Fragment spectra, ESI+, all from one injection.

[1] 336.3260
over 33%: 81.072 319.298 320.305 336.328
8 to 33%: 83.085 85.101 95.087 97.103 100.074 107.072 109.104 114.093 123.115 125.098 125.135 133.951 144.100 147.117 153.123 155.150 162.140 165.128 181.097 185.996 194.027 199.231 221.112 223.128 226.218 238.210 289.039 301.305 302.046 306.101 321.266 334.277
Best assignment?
The ion is C22H42NO+. RT 10.6 min.

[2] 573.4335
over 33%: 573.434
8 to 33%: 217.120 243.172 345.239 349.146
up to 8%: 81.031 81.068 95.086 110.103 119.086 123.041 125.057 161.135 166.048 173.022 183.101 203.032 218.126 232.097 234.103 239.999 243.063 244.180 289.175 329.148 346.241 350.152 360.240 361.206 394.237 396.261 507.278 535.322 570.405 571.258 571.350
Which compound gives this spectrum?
Tentative composition C30H62NaO8+. Another ion of the same compound would help confirm this. RT 10.5 min.

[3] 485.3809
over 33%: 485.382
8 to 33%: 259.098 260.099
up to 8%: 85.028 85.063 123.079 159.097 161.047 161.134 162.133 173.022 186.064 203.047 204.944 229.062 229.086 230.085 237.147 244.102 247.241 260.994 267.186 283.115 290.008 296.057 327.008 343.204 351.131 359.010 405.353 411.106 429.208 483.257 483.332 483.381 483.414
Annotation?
Tentative composition C26H54NaO6+. Another ion of the same compound would help confirm this. RT 10.5 min.

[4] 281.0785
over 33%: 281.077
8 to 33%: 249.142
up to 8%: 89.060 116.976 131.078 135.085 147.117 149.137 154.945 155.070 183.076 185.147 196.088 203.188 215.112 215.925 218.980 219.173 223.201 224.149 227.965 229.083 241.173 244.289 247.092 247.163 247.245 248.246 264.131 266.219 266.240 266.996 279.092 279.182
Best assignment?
Tentative composition C15H14NaO4+. This scan alone may not settle the call. RT 10.6 min.

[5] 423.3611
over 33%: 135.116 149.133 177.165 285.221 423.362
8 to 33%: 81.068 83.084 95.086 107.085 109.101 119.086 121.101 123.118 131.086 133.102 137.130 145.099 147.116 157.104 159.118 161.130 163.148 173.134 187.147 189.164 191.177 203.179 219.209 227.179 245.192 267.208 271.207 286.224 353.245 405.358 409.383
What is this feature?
The ion is C30H47O+. This scan alone may not settle the call. RT 10.5 min.

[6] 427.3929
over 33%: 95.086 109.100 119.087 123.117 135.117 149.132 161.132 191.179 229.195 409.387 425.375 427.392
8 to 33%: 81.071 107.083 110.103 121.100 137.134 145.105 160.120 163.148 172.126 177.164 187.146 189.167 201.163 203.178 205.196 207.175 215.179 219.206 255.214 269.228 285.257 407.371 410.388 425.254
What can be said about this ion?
Likely formula C30H50O ([M+H]+, ion C30H51O+). Class: Prenol lipids. (p = 0.93). RT 10.3 min.
Peak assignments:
  m/z 95.086 C7H11+
  m/z 109.100 C8H13+
  m/z 121.100 C9H13+
  m/z 123.117 C9H15+
  m/z 135.117 C10H15+
  m/z 149.132 C11H17+
  m/z 161.132 C12H17+
  m/z 163.148 C12H19+
  m/z 172.126 C13H16+•
  m/z 177.164 C13H21+
  m/z 191.179 C14H23+
  m/z 201.163 C15H21+
  m/z 207.175 C14H23O+
  m/z 215.179 C16H23+
  m/z 229.195 C17H25+ loss of C13H26O
  m/z 285.257 C21H33+ loss of C9H18O
  m/z 427.392 C30H51O+ precursor

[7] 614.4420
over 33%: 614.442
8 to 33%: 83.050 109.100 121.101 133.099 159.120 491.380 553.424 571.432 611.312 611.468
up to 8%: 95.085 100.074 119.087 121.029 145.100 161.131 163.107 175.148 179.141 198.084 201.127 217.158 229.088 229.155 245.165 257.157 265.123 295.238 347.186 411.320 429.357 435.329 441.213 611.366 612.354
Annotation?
Tentative composition C37H60NO6+. This scan alone may not settle the call. RT 10.4 min.

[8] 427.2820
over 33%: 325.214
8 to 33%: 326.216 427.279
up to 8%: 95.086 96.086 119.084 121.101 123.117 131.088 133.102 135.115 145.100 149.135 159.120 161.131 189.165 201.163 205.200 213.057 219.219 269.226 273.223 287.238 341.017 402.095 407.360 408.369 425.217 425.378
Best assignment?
Likely formula C25H40O4 ([M+Na]+, ion C25H40NaO4+). (p = 0.89). RT 10.4 min.
Peak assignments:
  m/z 145.100 C11H13+
  m/z 325.214 C20H30NaO2+ loss of C5H10O2
  m/z 427.279 C25H40NaO4+ precursor
Ranked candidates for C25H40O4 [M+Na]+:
  0.06 CCC(C)C(=O)OC1CC(C)CC2C(C)=CC(C)C(CCC3CCCC(=O)O3)C12
  0.04 CCC(C)C(=O)OC12CC3CC(C4(O)CCCC4)(C1)CC(C1(O)CCCC1)(C3)C2
  0.90 something else

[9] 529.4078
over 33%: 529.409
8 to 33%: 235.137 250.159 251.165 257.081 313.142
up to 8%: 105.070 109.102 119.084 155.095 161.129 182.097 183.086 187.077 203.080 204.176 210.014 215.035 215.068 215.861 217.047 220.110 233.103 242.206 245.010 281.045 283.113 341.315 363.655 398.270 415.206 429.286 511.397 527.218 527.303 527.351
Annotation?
Mass differences fit H2O to 511.397. By mass alone: 105.070 C8H9+. RT 10.5 min.

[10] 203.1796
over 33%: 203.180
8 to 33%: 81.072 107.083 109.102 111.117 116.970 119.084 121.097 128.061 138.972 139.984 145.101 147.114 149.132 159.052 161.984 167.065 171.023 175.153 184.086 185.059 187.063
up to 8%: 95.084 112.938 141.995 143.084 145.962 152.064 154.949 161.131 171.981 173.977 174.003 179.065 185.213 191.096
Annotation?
Tentative composition C15H23+. RT 10.5 min.

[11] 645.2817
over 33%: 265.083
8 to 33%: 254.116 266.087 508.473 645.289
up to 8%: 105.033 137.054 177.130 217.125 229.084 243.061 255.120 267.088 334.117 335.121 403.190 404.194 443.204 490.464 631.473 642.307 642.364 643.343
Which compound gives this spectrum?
Tentative composition C39H42NaO7+. Another ion of the same compound would help confirm this. (p = 0.76). RT 10.3 min.
Peak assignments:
  m/z 105.033 C7H5O+
  m/z 265.083 C15H14NaO3+
  m/z 645.289 C39H42NaO7+ precursor

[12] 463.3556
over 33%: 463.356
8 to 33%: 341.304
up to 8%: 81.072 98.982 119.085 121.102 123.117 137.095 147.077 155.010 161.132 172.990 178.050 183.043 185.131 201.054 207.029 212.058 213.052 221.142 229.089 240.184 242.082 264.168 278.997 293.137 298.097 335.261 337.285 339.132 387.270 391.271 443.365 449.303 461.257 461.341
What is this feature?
By mass alone: 161.132 C12H17+, 123.117 C9H15+, 119.085 C9H11+. RT 10.5 min.

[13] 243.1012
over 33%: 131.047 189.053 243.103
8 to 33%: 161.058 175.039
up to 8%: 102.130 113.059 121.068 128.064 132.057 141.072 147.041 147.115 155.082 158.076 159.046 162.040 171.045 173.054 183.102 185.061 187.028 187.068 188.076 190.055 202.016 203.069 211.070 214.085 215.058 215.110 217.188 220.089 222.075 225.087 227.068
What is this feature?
Likely formula C15H14O3 ([M+H]+, ion C15H15O3+). RT 10.5 min.

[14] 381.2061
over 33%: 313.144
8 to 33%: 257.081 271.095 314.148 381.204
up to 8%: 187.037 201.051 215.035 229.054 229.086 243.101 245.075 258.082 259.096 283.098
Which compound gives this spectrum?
Likely formula C24H28O4 ([M+H]+, ion C24H29O4+). Class: Coumarins and derivatives. (p = 0.87). RT 10.4 min.
Peak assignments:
  m/z 229.086 C14H13O3+ loss of C10H16O
  m/z 243.101 C15H15O3+ loss of C9H14O
  m/z 257.081 C15H13O4+ loss of C9H16
  m/z 271.095 C16H15O4+ loss of C8H14
  m/z 313.144 C19H21O4+ loss of C5H8
  m/z 381.204 C24H29O4+ precursor
Ranked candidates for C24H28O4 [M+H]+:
  0.48 Ponfolin, C=CC(C)(C)Oc1c2c(c(C(C)(C)C=C)c3oc(=O)ccc13)OC(C)(C)C=C2
  0.06 Clausarin, C=CC(C)(C)c1cc2c(O)c3c(c(C(C)(C)C=C)c2oc1=O)OC(C)(C)C=C3
  0.46 something else

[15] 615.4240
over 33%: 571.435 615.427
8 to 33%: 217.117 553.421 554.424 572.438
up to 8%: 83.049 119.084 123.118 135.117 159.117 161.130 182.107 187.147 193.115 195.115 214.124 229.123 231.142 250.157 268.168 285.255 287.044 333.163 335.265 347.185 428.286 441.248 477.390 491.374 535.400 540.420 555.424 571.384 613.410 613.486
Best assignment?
Mass differences fit CO2 to 571.435. By mass alone: 159.117 C12H15+, 135.117 C10H15+, 123.118 C9H15+, 83.049 C5H7O+. RT 10.3 min.

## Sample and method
Organism: Citrus sinensis
Acquired on: maXis 4G
Preparation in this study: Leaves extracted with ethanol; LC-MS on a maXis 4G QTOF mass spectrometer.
Material: leaf
Method: maXis 4G LC-MS
Extract: ethanol
Study: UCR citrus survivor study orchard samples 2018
